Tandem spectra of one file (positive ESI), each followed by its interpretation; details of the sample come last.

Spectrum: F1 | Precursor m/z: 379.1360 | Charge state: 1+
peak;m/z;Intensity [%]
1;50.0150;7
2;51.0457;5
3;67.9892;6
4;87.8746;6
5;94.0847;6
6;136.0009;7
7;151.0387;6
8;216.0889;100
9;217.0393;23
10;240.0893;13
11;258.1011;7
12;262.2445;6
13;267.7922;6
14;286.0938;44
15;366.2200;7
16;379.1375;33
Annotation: Likely formula C15H18N6O6 ([M+H]+, ion C15H19N6O6+). A better scan would help confirm this. (p = 0.85). Retention 1.9 min.
Fragment ions: 151.0387 C8H7O3+ | 216.0889 C10H10N5O+ | 286.0938 C13H12N5O3+ (C2H7NO3 lost) | 379.1375 precursor
Ranked candidates for C15H18N6O6 [M+H]+: COC(=O)NC(C(=O)O)C(O)Cc1c(C)nc2n(C)c3nc[nH]c3c(=O)n12 (in silico), p=18% | none of these, p=82%

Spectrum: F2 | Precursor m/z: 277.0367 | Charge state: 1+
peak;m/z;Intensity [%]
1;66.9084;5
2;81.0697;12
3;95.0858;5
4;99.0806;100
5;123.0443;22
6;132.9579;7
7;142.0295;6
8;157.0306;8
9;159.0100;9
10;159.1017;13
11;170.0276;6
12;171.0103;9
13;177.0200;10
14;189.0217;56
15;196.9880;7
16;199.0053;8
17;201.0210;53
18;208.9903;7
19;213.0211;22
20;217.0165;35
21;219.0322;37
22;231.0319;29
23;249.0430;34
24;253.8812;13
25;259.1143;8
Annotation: Reads as iron adduct ion (FeC9H17O6+). (p = 0.64). Retention 1.3 min.

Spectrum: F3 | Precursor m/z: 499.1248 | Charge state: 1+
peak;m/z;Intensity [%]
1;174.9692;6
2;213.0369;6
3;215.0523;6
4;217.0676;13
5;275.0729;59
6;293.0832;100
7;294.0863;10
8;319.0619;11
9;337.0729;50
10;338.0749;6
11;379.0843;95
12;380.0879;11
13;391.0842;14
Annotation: Mass differences fit C6H10O5 to 337.0729, C6H12O6 to 319.0619. Retention 1.5 min.

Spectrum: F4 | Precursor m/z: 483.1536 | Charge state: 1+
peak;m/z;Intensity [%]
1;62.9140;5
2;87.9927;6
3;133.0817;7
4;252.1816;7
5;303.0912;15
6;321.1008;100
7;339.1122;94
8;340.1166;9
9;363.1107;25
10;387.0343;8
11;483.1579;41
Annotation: Mass differences fit C6H10O5 to 321.1008, C6H12O6 to 303.0912. Retention 1.5 min.

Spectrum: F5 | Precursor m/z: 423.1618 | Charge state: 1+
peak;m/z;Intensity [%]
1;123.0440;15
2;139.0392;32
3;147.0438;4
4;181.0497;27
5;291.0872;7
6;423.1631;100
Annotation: Tentative formulas, best first: C16H27N2O11+ 0.15. Small ions: 139.0392 C7H7O3+, 123.0440 C7H7O2+. Retention 1.6 min.

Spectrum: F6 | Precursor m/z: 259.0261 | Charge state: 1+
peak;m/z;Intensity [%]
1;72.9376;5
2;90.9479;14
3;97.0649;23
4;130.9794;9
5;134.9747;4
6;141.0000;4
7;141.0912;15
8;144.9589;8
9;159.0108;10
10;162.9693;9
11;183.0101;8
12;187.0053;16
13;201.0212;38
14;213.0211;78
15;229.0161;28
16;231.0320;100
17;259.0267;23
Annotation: Reads as iron adduct ion (FeC9H15O5+). (p = 0.85). Retention 1.0 min.

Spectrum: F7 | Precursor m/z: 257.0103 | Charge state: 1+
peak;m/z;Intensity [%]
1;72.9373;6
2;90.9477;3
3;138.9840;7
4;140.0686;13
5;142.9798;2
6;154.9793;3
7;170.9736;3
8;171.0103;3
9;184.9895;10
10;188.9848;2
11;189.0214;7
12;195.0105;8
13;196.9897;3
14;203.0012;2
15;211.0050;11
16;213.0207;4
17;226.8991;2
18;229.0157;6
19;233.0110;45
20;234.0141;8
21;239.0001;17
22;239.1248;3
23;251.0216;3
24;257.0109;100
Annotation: Reads as iron adduct ion (FeC9H13O5+). (p = 0.84). Retention 1.8 min.

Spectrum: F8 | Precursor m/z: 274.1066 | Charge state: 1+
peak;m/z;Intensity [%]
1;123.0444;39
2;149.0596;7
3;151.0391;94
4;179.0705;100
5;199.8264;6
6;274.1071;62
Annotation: Composition C15H16NO4+; not identified further. A better scan would help confirm this. (p = 0.91). Retention 1.6 min.
Fragment ions: 123.0444 C7H7O2+ | 149.0596 C9H9O2+ | 151.0391 C8H7O3+ | 179.0705 C10H11O3+ (C5H5NO lost) | 274.1071 precursor

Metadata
Instrument: Q Exactive
Run type: blank
Method: C18 RP-UHPLC Q Exactive positive
Data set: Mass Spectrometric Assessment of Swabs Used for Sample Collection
